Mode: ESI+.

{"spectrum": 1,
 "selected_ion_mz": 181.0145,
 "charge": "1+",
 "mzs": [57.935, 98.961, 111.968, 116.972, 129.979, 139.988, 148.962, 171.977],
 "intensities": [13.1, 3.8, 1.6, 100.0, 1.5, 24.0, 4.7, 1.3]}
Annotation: Reads as inorganic or metal-containing ion. Estimated probability 0.80. RT = 7.4 min

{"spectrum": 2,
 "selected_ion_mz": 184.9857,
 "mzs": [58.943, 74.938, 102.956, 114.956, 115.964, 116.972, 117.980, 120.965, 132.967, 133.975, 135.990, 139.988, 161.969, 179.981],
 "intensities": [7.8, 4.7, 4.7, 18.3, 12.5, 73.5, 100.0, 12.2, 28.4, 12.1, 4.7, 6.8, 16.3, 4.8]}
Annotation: Reads as inorganic or metal-containing ion. Estimated probability 0.80. RT = 7.4 min

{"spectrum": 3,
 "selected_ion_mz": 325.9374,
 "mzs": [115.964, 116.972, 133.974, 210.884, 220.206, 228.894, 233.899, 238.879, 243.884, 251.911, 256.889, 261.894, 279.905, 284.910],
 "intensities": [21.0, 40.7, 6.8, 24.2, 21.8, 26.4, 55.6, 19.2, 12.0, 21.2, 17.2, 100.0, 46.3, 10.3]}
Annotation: Reads as inorganic or metal-containing ion. Estimated probability 0.80. RT = 7.4 min

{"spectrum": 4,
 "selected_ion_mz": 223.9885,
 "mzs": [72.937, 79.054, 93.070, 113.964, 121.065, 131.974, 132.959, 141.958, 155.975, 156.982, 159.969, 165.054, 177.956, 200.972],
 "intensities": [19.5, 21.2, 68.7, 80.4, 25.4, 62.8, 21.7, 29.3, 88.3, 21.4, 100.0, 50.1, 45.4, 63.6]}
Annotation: Reads as inorganic or metal-containing ion. Estimated probability 0.80. RT = 7.4 min

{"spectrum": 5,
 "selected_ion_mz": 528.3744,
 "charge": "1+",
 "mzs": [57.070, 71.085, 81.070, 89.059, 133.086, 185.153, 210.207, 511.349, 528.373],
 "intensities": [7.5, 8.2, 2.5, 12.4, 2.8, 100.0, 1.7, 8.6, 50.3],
 "ann": ["C4H9+", "C5H11+", "", "C4H9O2+", "", "C11H21O2+", "", "C25H51O10+ (NH3 lost)", "precursor"]}
Annotation: Tentatively CCCCCCCCC(=O)OCCOCCOCCOCCOCCOCCOCCOCCO (C25H50O10, [M+NH4]+). Estimated probability 0.66. RT = 7.4 min.
Ranked candidates for C25H50O10 [M+NH4]+: CCCCCCCCC(=O)OCCOCCOCCOCCOCCOCCOCCOCCO 66%; none of these 34%

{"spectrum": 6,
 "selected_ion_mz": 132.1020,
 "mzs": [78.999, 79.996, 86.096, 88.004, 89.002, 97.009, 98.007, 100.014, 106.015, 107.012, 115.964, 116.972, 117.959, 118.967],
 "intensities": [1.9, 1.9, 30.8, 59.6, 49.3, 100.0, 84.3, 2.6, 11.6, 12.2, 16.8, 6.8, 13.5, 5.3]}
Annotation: The ion is C6H14NO2+. May be an in-source fragment. Some main peaks are unassigned, so the spectrum may be mixed. RT = 7.4 min

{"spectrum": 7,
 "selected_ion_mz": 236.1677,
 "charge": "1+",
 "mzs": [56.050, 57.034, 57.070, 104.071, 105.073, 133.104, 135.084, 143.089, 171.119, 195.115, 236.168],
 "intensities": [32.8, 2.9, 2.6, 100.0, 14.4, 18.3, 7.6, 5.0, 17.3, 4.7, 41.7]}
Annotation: Ranked ion formulas (unconfirmed): C11H26NO2S+ 0.75. The first would be C11H25NO2S as [M+H]+. If C11H26NO2S+: main product ions: 171.119 C10H19S+, 143.089 C8H15S+, 135.084 C6H15OS+, 133.104 C7H17S+, 104.071 C4H10NO2+, 56.050 C3H6N+. RT = 7.4 min

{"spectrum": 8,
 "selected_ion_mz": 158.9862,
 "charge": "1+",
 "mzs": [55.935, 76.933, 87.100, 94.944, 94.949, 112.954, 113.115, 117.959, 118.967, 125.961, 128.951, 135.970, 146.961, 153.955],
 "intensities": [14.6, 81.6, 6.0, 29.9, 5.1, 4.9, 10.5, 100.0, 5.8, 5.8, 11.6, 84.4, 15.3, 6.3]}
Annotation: Reads as inorganic or metal-containing ion. Estimated probability 0.80. RT = 7.4 min

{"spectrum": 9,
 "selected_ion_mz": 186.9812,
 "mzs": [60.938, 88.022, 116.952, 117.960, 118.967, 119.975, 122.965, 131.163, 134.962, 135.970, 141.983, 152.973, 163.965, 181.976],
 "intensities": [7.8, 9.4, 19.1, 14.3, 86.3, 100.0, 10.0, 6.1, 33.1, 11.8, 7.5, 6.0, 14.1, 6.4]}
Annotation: Reads as inorganic or metal-containing ion. Estimated probability 0.80. RT = 7.5 min

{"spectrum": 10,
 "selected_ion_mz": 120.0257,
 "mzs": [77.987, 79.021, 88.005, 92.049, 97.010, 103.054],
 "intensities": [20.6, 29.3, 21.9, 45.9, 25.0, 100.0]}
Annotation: No annotation. RT = 7.5 min

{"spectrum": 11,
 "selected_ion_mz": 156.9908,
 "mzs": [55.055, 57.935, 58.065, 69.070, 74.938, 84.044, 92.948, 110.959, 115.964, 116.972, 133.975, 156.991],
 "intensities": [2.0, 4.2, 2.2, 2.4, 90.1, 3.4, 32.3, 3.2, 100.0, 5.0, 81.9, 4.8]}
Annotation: Reads as inorganic or metal-containing ion. Estimated probability 0.80. RT = 7.5 min

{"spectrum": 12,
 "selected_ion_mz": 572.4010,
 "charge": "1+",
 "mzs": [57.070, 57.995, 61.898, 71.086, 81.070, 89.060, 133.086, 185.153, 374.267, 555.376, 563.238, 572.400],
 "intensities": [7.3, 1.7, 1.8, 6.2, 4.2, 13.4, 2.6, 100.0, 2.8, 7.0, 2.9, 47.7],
 "ann": ["C4H9+ from *CCCC", "", "", "C5H11+ from *CCCCC", "C6H9+", "C4H9O2+ from *CCOCCO", "", "C11H21O2+ from *CCOC(=O)CCCCCCCC", "", "C27H55O11+ (NH3 lost)", "", "precursor"]}
Annotation: Likely CCCCCCCCC(=O)OCCOCCOCCOCCOCCOCCOCCOCCOCCO (C27H54O11, [M+NH4]+). Estimated probability 0.71. RT = 7.5 min.
Ranked candidates for C27H54O11 [M+NH4]+: CCCCCCCCC(=O)OCCOCCOCCOCCOCCOCCOCCOCCOCCO 71%; none of these 29%

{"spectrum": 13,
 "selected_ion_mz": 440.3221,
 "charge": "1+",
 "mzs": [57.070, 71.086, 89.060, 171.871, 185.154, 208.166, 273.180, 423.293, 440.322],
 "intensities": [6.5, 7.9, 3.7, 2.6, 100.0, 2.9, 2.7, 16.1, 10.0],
 "ann": ["C4H9+", "C5H11+", "", "", "C11H21O2+", "", "", "", "precursor"]}
Annotation: Tentatively CCCCCCCCC(=O)OCCOCCOCCOCCOCCOCCO (C21H42O8, [M+NH4]+). Estimated probability 0.65. RT = 7.5 min.
Ranked candidates for C21H42O8 [M+NH4]+: CCCCCCCCC(=O)OCCOCCOCCOCCOCCOCCO 65%; CC(CC(=O)OCCOCCOCCOCCOCCOCCO)CC(C)(C)C 5%; none of these 30%

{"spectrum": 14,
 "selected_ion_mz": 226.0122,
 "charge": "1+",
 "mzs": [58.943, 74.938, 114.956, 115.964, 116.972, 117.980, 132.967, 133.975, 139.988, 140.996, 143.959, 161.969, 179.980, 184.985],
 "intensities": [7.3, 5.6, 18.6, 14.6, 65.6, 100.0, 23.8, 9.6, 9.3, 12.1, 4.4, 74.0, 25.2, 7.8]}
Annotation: Reads as inorganic or metal-containing ion. Estimated probability 0.80. RT = 7.5 min

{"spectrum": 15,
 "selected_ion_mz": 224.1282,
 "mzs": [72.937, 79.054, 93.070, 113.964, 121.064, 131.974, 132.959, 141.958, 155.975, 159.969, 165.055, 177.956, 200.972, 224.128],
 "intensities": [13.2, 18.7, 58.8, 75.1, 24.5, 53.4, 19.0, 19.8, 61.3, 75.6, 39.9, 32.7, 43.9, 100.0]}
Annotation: Ion formula probably C12H18NO3+. Some main peaks are unassigned, so the spectrum may be mixed. RT = 7.5 min

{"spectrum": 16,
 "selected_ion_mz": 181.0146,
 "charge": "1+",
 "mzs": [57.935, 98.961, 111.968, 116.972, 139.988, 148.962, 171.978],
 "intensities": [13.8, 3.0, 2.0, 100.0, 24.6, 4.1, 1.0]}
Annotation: Reads as inorganic or metal-containing ion. Estimated probability 0.80. RT = 7.5 min

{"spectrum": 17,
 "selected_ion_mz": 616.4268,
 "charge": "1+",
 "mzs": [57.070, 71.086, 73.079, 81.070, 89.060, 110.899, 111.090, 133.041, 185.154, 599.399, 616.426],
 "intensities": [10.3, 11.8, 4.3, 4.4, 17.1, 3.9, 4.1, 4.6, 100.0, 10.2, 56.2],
 "ann": ["C4H9+", "C5H11+", "", "C6H9+", "C4H9O2+", "", "", "", "C11H21O2+", "C29H59O12+ (NH3 lost)", "precursor"]}
Annotation: Tentatively CCCCCCCCC(=O)OCCOCCOCCOCCOCCOCCOCCOCCOCCOCCO (C29H58O12, [M+NH4]+). Estimated probability 0.68. RT = 7.5 min.
Ranked candidates for C29H58O12 [M+NH4]+: CCCCCCCCC(=O)OCCOCCOCCOCCOCCOCCOCCOCCOCCOCCO 68%; none of these 32%

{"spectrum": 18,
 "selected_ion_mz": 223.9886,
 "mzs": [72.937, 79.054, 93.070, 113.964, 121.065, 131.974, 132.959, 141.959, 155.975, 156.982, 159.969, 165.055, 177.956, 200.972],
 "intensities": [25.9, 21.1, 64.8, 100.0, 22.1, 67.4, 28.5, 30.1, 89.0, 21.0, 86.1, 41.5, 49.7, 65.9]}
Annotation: Reads as inorganic or metal-containing ion. Estimated probability 0.80. RT = 7.5 min

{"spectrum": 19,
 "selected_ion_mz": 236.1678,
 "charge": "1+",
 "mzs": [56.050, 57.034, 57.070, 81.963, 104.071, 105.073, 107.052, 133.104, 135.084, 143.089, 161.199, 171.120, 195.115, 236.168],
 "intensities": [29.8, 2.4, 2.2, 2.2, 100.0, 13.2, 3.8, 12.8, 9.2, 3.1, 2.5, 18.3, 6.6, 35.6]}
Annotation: Ranked ion formulas (unconfirmed): C11H26NO2S+ 0.81. The first would be C11H25NO2S as [M+H]+. If C11H26NO2S+: main product ions: 171.120 C10H19S+, 135.084 C6H15OS+, 133.104 C7H17S+, 104.071 C4H10NO2+, 56.050 C3H6N+. RT = 7.5 min

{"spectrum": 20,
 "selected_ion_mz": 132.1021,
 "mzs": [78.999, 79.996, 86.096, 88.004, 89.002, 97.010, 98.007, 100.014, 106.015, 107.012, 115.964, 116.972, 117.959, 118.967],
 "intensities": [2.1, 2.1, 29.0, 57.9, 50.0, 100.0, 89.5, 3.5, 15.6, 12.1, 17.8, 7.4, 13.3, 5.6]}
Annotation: The ion is C6H14NO2+. May be an in-source fragment. Some main peaks are unassigned, so the spectrum may be mixed. RT = 7.5 min

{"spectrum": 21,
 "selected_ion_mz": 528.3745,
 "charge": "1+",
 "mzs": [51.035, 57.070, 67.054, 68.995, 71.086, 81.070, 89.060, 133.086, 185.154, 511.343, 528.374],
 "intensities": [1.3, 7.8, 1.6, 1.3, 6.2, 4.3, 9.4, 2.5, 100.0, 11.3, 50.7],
 "ann": ["", "C4H9+", "", "", "C5H11+", "C6H9+", "C4H9O2+", "", "C11H21O2+", "", "precursor"]}
Annotation: Tentatively CCCCCCCCC(=O)OCCOCCOCCOCCOCCOCCOCCOCCO (C25H50O10, [M+NH4]+). Estimated probability 0.66. RT = 7.5 min.
Ranked candidates for C25H50O10 [M+NH4]+: CCCCCCCCC(=O)OCCOCCOCCOCCOCCOCCOCCOCCO 66%; none of these 34%

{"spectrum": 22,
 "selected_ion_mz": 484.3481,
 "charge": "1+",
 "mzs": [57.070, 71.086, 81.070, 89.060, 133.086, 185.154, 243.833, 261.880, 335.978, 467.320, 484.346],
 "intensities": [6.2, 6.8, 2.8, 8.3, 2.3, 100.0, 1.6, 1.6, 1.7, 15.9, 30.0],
 "ann": ["C4H9+ from *CCCC", "C5H11+ from *CCCCC", "", "C4H9O2+ from *CCOCCO", "", "C11H21O2+ from *CCOC(=O)CCCCCCCC", "", "", "", "C23H47O9+ (NH3 lost)", "precursor"]}
Annotation: Likely CCCCCCCCC(=O)OCCOCCOCCOCCOCCOCCOCCO (C23H46O9, [M+NH4]+). Estimated probability 0.72. RT = 7.5 min.
Ranked candidates for C23H46O9 [M+NH4]+: CCCCCCCCC(=O)OCCOCCOCCOCCOCCOCCOCCO 72%; none of these 28%

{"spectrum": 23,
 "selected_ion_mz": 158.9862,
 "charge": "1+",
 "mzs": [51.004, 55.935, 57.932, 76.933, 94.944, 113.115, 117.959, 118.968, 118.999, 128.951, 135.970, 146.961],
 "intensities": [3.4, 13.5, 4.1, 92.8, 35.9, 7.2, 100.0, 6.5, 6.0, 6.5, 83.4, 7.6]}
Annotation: Reads as inorganic or metal-containing ion. Estimated probability 0.80. RT = 7.6 min

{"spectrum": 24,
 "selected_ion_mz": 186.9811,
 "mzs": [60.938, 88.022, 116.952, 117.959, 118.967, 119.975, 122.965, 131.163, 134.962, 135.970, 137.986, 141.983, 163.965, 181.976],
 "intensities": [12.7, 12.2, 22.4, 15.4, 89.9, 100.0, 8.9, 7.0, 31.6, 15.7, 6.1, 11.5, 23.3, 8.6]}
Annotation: Reads as inorganic or metal-containing ion. Estimated probability 0.80. RT = 7.6 min

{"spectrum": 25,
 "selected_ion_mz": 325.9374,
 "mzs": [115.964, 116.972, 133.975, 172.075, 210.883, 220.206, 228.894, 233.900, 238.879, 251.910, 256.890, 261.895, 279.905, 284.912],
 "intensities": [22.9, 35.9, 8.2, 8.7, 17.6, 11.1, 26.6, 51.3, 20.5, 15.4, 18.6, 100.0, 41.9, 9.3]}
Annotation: Reads as inorganic or metal-containing ion. Estimated probability 0.80. RT = 7.6 min

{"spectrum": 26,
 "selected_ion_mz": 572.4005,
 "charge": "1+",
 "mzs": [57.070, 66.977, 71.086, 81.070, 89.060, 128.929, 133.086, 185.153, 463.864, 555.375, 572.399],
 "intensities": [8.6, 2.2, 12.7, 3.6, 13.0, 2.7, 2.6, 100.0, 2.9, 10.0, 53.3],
 "ann": ["C4H9+ from *CCCC", "", "C5H11+ from *CCCCC", "", "C4H9O2+ from *CCOCCO", "", "", "C11H21O2+ from *CCOC(=O)CCCCCCCC", "", "C27H55O11+ (NH3 lost)", "precursor"]}
Annotation: Likely CCCCCCCCC(=O)OCCOCCOCCOCCOCCOCCOCCOCCOCCO (C27H54O11, [M+NH4]+). Likely class: Fatty Acyls. Estimated probability 0.71. RT = 7.6 min.
Ranked candidates for C27H54O11 [M+NH4]+: CCCCCCCCC(=O)OCCOCCOCCOCCOCCOCCOCCOCCOCCO 71%; none of these 29%

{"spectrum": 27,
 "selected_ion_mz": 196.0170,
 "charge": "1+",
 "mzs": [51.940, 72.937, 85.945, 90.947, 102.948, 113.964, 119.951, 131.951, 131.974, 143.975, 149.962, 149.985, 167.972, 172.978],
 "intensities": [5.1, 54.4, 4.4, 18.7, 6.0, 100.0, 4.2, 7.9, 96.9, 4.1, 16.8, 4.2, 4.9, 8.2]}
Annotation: Reads as inorganic or metal-containing ion. Estimated probability 0.80. RT = 7.6 min

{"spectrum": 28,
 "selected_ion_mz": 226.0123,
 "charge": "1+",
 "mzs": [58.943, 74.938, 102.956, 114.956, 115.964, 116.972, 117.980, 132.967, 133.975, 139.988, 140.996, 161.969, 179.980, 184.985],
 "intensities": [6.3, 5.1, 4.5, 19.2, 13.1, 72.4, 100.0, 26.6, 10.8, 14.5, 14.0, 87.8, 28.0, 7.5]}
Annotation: Reads as inorganic or metal-containing ion. Estimated probability 0.80. RT = 7.6 min

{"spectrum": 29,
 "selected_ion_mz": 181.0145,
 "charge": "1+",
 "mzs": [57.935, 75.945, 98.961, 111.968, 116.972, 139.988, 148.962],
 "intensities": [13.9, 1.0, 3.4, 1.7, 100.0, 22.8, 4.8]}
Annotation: Reads as inorganic or metal-containing ion. Estimated probability 0.80. RT = 7.6 min

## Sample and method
Species: Pseudomonas aeruginosa
Mass spectrometer: Q Exactive
Preparation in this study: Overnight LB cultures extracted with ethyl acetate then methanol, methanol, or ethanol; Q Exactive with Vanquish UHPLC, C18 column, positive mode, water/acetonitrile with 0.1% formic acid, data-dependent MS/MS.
Health: cystic fibrosis clinical isolate
Strain: isolate VVP6
Extract: ethyl acetate then methanol
Material: culture
Medium: Lysogeny Broth (LB)
Data set: P aeruginosa specialized metabolome
Accession: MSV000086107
